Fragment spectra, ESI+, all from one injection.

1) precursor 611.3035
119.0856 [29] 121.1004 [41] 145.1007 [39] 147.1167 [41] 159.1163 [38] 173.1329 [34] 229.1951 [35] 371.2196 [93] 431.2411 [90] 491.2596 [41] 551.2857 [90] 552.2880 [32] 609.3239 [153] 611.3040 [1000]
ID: Composition C29H48NaO12+; not identified further. Another ion of the same compound would help confirm this. RT 4.9 min.

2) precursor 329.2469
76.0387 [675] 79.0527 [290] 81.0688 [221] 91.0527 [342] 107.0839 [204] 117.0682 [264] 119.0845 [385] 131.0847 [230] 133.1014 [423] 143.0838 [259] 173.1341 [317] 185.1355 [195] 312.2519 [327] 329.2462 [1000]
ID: Composition C22H33O2+; not identified further. RT 4.9 min.

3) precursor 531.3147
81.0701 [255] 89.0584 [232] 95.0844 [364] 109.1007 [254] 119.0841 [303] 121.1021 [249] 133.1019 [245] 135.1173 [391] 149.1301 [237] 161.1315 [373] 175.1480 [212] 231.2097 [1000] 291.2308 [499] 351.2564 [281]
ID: Likely formula C27H46O10 ([M+H]+, ion C27H47O10+). RT 5.2 min.
Peak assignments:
81.0701 C6H9+
89.0584 C4H9O2+
95.0844 C7H11+
109.1007 C8H13+
119.0841 C9H11+
161.1315 C12H17+
175.1480 C13H19+
231.2097 C17H27+
291.2308 C19H31O2+

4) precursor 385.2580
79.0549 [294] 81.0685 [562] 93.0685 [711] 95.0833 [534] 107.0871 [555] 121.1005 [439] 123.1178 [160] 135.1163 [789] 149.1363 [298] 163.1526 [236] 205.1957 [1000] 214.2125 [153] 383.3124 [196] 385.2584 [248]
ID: Tentative composition C21H37O6+. RT 5.2 min.

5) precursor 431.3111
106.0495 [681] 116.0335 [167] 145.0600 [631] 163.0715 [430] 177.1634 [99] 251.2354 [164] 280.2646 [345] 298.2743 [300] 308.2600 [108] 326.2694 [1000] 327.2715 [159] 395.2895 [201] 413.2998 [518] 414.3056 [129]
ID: Likely formula C22H42N2O6 ([M+H]+, ion C22H43N2O6+). RT 4.9 min.

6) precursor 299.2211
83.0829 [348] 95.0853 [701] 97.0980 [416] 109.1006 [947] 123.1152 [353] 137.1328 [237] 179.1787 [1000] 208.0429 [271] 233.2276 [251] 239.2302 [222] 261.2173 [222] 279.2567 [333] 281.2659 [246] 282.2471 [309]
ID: Tentative composition C17H31O4+. RT 5.2 min.

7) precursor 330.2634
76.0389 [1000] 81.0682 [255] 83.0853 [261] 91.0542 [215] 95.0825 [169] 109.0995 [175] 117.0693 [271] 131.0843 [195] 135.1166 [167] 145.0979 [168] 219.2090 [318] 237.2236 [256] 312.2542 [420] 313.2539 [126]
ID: [M+H]+ of C18H35NO4; a weak lead is 3-hydroxyhexadecanoyl glycine, CCCCCCCCCCCCCC(O)CC(=O)NCC(=O)O or something close to it. RT 5.1 min.
Structure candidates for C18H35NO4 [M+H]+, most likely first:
3-hydroxyhexadecanoyl glycine, CCCCCCCCCCCCCC(O)CC(=O)NCC(=O)O, p=0.22
none of these, p=0.78
Peak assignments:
76.0389 C2H6NO2+
83.0853 C6H11+
91.0542 C7H7+
117.0693 C9H9+
131.0843 C10H11+ (C8H25NO4 lost)
135.1166 C10H15+ (C8H21NO4 lost)
219.2090 C16H27+ (C2H9NO4 lost)

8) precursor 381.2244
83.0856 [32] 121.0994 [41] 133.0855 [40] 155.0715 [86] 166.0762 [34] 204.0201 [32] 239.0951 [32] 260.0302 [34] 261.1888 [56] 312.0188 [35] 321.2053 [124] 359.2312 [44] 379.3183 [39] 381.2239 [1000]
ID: Composition C19H34NaO6+; not identified further. This scan alone may not settle the call. RT 5.0 min.

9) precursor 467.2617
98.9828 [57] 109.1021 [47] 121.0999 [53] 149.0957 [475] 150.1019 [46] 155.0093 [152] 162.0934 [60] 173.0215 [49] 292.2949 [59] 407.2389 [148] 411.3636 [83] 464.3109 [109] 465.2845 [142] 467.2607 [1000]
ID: Tentative composition C23H40NaO8+. RT 5.2 min.
Peak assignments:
121.0999 C9H13+
149.0957 C10H13O+
407.2389 C21H36NaO6+ (C2H4O2 lost)
467.2607 precursor

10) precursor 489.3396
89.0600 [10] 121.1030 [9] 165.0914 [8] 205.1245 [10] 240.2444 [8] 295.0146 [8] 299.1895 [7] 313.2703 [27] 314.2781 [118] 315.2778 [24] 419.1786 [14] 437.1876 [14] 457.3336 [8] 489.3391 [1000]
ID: Fragments with one fitting formula: 89.0600 C4H9O2+. RT 4.8 min.

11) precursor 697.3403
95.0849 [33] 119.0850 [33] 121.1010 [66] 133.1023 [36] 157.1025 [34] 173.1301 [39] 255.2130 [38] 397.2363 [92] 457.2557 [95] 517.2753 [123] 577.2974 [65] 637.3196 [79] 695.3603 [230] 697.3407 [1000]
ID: Neutral losses: C6H12O6 to 517.2753. Fragments with one fitting formula: 121.1010 C9H13+, 119.0850 C9H11+, 95.0849 C7H11+. RT 5.0 min.

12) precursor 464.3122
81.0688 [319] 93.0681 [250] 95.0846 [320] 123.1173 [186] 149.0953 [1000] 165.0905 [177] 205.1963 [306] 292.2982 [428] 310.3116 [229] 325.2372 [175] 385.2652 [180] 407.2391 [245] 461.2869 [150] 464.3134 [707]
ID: A weak lead: LPE O-18:2, C23H46NO6P, [M+H]+. This scan alone may not settle the call. RT 5.2 min.
Peak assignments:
81.0688 C6H9+
95.0846 C7H11+
149.0953 C10H13O+
165.0905 C10H13O2+
292.2982 C20H38N+ (C3H9O6P lost)
464.3134 precursor

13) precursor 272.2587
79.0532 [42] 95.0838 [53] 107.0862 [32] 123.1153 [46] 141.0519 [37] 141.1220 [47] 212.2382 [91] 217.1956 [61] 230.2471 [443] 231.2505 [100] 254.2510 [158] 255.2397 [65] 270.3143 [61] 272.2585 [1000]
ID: Composition C16H34NO2+; not identified further. RT 5.0 min.

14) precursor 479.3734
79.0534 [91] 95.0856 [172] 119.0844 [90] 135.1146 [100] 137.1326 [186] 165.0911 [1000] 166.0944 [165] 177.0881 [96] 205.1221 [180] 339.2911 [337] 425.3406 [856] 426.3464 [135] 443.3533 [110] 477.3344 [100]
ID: Tentative composition C29H51O5+. This scan alone may not settle the call. RT 4.9 min.
Peak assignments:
79.0534 C6H7+
95.0856 C7H11+
119.0844 C9H11+
137.1326 C10H17+
165.0911 C10H13O2+
205.1221 C13H17O2+
425.3406 C29H45O2+ (3 H2O lost)

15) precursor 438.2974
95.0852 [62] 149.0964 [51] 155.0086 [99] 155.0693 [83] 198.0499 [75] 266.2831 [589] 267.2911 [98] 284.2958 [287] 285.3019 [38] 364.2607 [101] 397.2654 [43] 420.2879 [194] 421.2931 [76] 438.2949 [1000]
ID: Probably LPE O-16:1, C21H44NO6P, as [M+H]+. RT 5.1 min.
Peak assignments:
95.0852 C7H11+
155.0086 C3H8O5P+
155.0693 C8H11O3+
266.2831 C18H36N+ (C3H9O6P lost)
364.2607 C18H39NO4P+ (C3H6O2 lost)
438.2949 precursor

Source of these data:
Sample origin: Homo sapiens
Mass spectrometer: maXis
Preparation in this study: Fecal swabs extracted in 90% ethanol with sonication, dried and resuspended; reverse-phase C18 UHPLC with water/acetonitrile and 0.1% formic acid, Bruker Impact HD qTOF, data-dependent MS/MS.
Material: feces (swab extract)
Extract: 90% ethanol
Dataset: AMG 500 09202016
